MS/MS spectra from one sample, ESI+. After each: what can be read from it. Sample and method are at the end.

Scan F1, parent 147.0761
84.045 | 100 "C4H6NO+ (CH5NO2 lost)"
130.049 | 97 "C5H8NO3+ (NH3 lost)"
132.076 | 64
56.050 | 24 "C3H6N+ (C2H5NO3 lost)"
104.995 | 12
105.995 | 11
132.090 | 9
105.002 | 6
ID: [M+H]+ of C5H10N2O3, probably Glutamine, NC(=O)CCC(N)C(=O)O. Class: Carboxylic acids and derivatives. A better scan would help confirm this. RT 0.4 min.
Candidates for C5H10N2O3 [M+H]+, with the chance of each: Glutamine, NC(=O)CCC(N)C(=O)O (0.76); none of these (0.24)

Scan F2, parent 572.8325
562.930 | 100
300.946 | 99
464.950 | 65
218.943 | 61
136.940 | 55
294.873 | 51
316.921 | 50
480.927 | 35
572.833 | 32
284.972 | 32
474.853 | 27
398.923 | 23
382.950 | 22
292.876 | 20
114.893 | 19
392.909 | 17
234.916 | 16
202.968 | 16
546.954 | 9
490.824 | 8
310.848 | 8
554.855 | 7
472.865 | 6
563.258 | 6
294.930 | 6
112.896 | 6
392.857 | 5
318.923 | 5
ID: Reads as inorganic or metal-containing ion. RT 0.4 min.

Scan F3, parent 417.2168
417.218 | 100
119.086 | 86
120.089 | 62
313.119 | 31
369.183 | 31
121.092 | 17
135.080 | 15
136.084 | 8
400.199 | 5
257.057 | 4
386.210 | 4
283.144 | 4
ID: Tentative formulas, best first: C23H30FN2O4+ (90% of fragment height). Top candidate: [M+H]+ of C23H29FN2O4. If C23H30FN2O4+: fragment formulas: 313.119 C17H17N2O4+, 257.057 C13H9N2O4+, 135.080 C9H11O+. RT 0.8 min.

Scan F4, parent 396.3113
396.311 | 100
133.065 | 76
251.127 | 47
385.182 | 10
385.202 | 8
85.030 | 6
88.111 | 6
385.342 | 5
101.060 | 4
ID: Small ions: 88.111 C5H14N+. Tentative formulas, best first: C23H42NO4+ (42% of fragment height). RT 0.9 min.

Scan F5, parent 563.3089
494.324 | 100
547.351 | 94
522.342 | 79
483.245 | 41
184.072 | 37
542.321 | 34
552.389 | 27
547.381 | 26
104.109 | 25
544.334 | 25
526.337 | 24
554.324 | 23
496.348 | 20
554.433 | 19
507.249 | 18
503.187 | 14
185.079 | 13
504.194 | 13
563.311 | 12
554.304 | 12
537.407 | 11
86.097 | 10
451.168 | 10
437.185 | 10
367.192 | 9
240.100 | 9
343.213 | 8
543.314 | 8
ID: Losses from the precursor: C4H8 to 507.249. Small ions: 86.097 C5H12N+. RT 1.2 min.

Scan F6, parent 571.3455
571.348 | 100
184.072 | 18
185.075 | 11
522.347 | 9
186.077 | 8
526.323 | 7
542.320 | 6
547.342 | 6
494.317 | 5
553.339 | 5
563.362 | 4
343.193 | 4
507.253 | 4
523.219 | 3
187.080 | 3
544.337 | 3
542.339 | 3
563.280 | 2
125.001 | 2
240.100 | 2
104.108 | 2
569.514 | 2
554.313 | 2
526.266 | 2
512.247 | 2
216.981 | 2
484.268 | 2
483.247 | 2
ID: Losses from the precursor: HCN to 544.337, CH3NO to 526.323. Small ions: 104.108 C5H14NO+. RT 1.2 min.

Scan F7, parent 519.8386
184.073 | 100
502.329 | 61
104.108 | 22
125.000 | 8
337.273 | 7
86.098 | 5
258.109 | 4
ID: Small ions: 104.108 C5H14NO+, 86.098 C5H12N+. Often a marker: 104.108 (choline); isomers are possible. RT 1.4 min.

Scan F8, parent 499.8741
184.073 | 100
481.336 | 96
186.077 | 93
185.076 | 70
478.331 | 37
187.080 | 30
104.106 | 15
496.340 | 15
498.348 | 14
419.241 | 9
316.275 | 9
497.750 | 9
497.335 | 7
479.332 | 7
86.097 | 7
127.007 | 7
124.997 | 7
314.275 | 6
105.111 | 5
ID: Small ions: 104.106 C5H14NO+, 86.097 C5H12N+. Often a marker: 104.106 (choline); isomers are possible. RT 1.6 min.

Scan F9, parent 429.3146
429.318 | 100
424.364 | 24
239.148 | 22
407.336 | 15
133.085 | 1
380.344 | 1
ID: Composition C22H46NaO6+; not identified further. Another ion of the same compound would help confirm this. RT 1.8 min.

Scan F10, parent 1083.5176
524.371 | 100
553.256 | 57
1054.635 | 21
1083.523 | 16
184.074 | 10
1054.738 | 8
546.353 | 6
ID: Tentative composition C66H76NaO12+. Another ion of the same compound would help confirm this. Much of the strong signal is not assigned to this ion. RT 2.3 min.

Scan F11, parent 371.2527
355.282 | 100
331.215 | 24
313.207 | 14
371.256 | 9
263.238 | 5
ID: Tentative composition C19H40KO4+. Another ion of the same compound would help confirm this. Much of the strong signal is not assigned to this ion. RT 2.3 min.

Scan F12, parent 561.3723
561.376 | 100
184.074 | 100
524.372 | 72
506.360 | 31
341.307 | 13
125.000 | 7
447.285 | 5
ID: Tentative formulas, best first: C31H54NaO7+ (94% of fragment height). RT 2.5 min.

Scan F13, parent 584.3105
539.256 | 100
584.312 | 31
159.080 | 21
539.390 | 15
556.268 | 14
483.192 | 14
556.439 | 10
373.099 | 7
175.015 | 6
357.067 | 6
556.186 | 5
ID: Losses from the precursor: C2H7N to 539.256. RT 3.0 min.

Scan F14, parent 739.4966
431.388 | 100 "C29H51O2+"
739.499 | 69 "C41H71O11+ precursor"
624.446 | 51
165.091 | 25 "C10H13O2+"
607.423 | 13 "C35H59O8+"
ID: [M+H]+ of C41H70O11; a weak lead is Cc1c(C)c2c(c(C)c1OC1OC(COC3OC(C)C(O)C(O)C3O)C(O)C(O)C1O)CCC(C)(CCCC(C)CCCC(C)CCCC(C)C)O2 or something close to it. Class: Prenol lipids. RT 3.1 min.
Candidates for C41H70O11 [M+H]+, with the chance of each: Cc1c(C)c2c(c(C)c1OC1OC(COC3OC(C)C(O)C(O)C3O)C(O)C(O)C1O)CCC(C)(CCCC(C)CCCC(C)CCCC(C)C)O2 (0.57); none of these (0.43)

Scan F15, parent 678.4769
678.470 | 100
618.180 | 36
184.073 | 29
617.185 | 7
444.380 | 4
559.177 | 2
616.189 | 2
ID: Tentative composition C35H69NO9P+. RT 3.4 min.

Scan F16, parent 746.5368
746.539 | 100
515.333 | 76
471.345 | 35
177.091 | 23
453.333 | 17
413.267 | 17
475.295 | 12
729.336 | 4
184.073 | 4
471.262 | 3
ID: Tentative formulas, best first: C40H77NO9P+ (92% of fragment height); C47H72NO6+ (87% of fragment height). RT 3.6 min.

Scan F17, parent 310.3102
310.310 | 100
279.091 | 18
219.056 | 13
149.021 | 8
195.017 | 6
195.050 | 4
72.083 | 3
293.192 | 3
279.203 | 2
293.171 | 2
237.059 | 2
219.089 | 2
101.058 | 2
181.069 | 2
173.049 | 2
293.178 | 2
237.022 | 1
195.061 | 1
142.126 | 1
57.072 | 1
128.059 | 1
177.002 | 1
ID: Tentative composition C20H40NO+. RT 3.9 min.

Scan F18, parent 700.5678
682.559 | 100 "C40H76NO7+ (H2O lost)"
264.268 | 47 "C18H34N+"
520.507 | 44 "C34H66NO2+"
700.572 | 34 "C40H78NO8+ precursor"
502.498 | 11 "C34H64NO+"
538.517 | 7 "C34H68NO3+"
282.279 | 5 "C18H36NO+"
ID: A weak lead: HexCer 34:1;O2, C40H77NO8, [M+H]+. RT 6.2 min.

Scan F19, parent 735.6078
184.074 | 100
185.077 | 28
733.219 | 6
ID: Tentative formulas, best first: C40H83N2O9+ (80% of fragment height). RT 6.7 min.

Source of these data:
Species: Mus musculus
Treatment: maternal Mediterranean diet plus BPA
Time: 10 months
Material: plasma
Project: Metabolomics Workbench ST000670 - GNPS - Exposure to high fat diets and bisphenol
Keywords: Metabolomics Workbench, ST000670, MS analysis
